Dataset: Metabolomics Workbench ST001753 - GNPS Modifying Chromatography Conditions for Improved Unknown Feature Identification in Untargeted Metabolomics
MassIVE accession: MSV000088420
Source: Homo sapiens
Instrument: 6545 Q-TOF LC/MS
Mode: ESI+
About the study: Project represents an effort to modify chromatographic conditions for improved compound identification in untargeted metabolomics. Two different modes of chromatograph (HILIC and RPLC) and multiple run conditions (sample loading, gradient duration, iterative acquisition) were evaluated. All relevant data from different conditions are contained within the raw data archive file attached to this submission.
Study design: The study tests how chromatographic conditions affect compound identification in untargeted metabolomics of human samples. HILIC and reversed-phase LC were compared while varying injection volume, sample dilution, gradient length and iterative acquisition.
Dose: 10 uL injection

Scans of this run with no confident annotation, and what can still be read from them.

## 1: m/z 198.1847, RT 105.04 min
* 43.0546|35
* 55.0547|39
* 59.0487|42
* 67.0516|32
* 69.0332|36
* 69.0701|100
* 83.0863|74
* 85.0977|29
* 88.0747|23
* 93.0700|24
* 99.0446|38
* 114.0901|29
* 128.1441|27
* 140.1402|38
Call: Best ion formula, uncertain: C12H24NO+. Estimated probability 0.86.
Ranked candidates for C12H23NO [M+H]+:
- Azacyclotridecan-2-one, O=C1CCCCCCCCCCCN1 35%
- something else 65%
Peak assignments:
- m/z 128.1441 C8H18N+
- m/z 93.0700 C7H9+
- m/z 88.0747 C4H10NO+
- m/z 83.0863 C6H11+
- m/z 69.0701 C5H9+
- m/z 69.0332 C4H5O+
- m/z 59.0487 C3H7O+
- m/z 55.0547 C4H7+
- m/z 43.0546 C3H7+

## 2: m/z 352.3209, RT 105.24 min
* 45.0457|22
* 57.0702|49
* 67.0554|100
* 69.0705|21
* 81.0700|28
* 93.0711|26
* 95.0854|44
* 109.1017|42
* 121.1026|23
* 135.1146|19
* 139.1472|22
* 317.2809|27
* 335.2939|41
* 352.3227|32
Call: Ion formula C22H42NO2+; adduct and structure open.

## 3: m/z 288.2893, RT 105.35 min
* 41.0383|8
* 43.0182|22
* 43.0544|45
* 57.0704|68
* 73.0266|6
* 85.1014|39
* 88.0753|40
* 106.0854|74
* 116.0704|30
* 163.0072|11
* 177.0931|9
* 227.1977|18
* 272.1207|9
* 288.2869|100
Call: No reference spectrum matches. Ranked ion formulas (unconfirmed): C17H38NO2+ (score 0.67, explains 63%). Top candidate: [M+H]+ of C17H37NO2. Under C17H38NO2+: fragments: 106.0854 C4H12NO2+, 88.0753 C4H10NO+, 85.1014 C6H13+, 57.0704 C4H9+, 43.0544 C3H7+, 43.0182 C2H3O+, 41.0383 C3H5+.

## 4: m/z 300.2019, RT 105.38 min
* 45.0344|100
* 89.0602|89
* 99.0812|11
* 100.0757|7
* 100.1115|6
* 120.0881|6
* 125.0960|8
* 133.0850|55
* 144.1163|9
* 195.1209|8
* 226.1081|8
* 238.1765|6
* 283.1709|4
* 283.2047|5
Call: [M+NH4]+ of C12H26O7, probably Hexaethylene glycol, OCCOCCOCCOCCOCCOCCO. Estimated probability 0.88.
Ranked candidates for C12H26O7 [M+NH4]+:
- Hexaethylene glycol, OCCOCCOCCOCCOCCOCCO 88%
- something else 12%
Peak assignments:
- m/z 133.0850 C6H13O3+
- m/z 125.0960 C8H13O+
- m/z 99.0812 C6H11O+
- m/z 89.0602 C4H9O2+
- m/z 45.0344 C2H5O+

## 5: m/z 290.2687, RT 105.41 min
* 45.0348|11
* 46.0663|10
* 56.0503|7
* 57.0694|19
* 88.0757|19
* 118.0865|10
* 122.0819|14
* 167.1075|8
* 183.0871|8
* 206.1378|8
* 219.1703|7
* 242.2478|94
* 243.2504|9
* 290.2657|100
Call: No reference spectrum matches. Ranked ion formulas (unconfirmed): C16H36NO3+ (score 0.82, explains 54%). Under C16H36NO3+: fragment formulas: 242.2478 C15H32NO+, 122.0819 C4H12NO3+, 118.0865 C5H12NO2+, 88.0757 C4H10NO+, 57.0694 C4H9+, 56.0503 C3H6N+.

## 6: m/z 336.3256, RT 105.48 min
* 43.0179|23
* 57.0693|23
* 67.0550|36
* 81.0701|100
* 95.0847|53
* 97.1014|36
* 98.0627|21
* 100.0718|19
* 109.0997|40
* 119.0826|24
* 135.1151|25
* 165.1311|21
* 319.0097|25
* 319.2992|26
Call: Ion formula C22H42NO+; adduct and structure open. A better scan would help confirm this.

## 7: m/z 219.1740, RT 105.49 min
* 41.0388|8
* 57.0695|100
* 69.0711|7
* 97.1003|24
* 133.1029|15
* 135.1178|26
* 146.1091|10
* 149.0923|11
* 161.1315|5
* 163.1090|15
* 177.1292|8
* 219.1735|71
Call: C15H23O+; most likely C15H22O as [M+H]+. No structure assigned. A better scan would help confirm this. Estimated probability 0.92.
Ranked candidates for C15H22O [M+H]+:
- 3,5-Di-tert-butylbenzaldehyde, CC(C)(C)c1cc(C=O)cc(C(C)(C)C)c1 38%
- something else 62%
Peak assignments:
- m/z 219.1735 C15H23O+ (precursor)
- m/z 161.1315 C12H17+
- m/z 146.1091 C11H14+•
- m/z 97.1003 C7H13+
- m/z 57.0695 C4H9+
- m/z 41.0388 C3H5+

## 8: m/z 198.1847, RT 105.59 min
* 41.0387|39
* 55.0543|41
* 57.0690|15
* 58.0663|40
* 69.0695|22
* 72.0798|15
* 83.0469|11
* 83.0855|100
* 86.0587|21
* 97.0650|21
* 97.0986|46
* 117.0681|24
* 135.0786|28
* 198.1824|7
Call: C12H24NO+; most likely C12H23NO as [M+H]+. No structure assigned. Estimated probability 0.82.
Ranked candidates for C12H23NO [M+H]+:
- Azacyclotridecan-2-one, O=C1CCCCCCCCCCCN1 13%
- 3-ethylidene-N,N,2-trimethylheptanamide, CC=C(CCCC)C(C)C(=O)N(C)C 3%
- something else 84%
Peak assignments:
- m/z 97.0650 C6H9O+
- m/z 83.0855 C6H11+
- m/z 72.0798 C4H10N+
- m/z 69.0695 C5H9+
- m/z 57.0690 C4H9+
- m/z 55.0543 C4H7+
- m/z 41.0387 C3H5+

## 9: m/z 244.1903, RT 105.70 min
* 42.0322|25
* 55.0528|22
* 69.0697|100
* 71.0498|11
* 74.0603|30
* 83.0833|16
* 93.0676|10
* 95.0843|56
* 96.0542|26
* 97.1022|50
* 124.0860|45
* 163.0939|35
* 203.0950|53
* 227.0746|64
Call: Best ion formula, uncertain: C13H26NO3+.

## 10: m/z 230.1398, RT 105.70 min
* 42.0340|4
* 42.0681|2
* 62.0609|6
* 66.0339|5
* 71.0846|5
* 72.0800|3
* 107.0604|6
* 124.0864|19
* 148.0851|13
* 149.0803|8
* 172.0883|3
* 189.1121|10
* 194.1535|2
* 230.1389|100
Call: Ion formula C12H16N5+; adduct and structure open. A better scan would help confirm this.

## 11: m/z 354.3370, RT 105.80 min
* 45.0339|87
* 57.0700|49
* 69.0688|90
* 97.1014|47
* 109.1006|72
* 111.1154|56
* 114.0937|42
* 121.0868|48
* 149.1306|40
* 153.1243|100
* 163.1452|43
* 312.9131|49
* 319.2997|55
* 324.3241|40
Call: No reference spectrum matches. Formula: undetermined. Neutral losses: H2O + NH3 to 319.2997. By mass alone: 109.1006 C8H13+, 97.1014 C7H13+, 57.0700 C4H9+, 45.0339 C2H5O+.

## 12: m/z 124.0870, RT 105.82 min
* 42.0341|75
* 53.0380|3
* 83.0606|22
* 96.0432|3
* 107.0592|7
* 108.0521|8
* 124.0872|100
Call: C6H10N3+; most likely C6H9N3 as [M+H]+. No structure assigned. Estimated probability 0.84.
Ranked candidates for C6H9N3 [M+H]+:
- 2,4,6-trimethyl-1,3,5-triazine, Cc1nc(C)nc(C)n1 16%
- something else 84%
Peak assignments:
- m/z 124.0872 C6H10N3+ (precursor)
- m/z 83.0606 C4H7N2+
- m/z 53.0380 C4H5+
- m/z 42.0341 C2H4N+

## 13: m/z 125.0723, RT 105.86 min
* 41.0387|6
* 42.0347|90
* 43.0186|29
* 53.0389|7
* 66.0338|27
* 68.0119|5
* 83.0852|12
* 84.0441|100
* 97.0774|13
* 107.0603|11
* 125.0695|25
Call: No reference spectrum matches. Formula: undetermined. Neutral losses: H2O to 107.0603, CO to 97.0774. By mass alone: 107.0603 C6H7N2+, 84.0441 C4H6NO+, 66.0338 C4H4N+, 53.0389 C4H5+, 43.0186 C2H3O+, 42.0347 C2H4N+, 41.0387 C3H5+. Possible markers: 84.0441 (glutamate or glutamine fragment).

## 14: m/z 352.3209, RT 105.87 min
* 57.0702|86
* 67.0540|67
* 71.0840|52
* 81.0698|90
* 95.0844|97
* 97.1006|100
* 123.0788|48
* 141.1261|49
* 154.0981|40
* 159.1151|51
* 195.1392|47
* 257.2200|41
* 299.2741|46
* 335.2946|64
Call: Ion formula C22H42NO2+; adduct and structure open.

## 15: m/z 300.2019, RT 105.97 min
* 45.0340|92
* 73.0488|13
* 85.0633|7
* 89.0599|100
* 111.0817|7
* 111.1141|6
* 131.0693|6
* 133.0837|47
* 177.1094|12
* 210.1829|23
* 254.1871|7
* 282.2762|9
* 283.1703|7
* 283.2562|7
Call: [M+NH4]+ of C12H26O7, probably Hexaethylene glycol, OCCOCCOCCOCCOCCOCCO. Estimated probability 0.87.
Ranked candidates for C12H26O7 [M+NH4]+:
- Hexaethylene glycol, OCCOCCOCCOCCOCCOCCO 87%
- something else 13%
Peak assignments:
- m/z 131.0693 C6H11O3+
- m/z 89.0599 C4H9O2+
- m/z 45.0340 C2H5O+
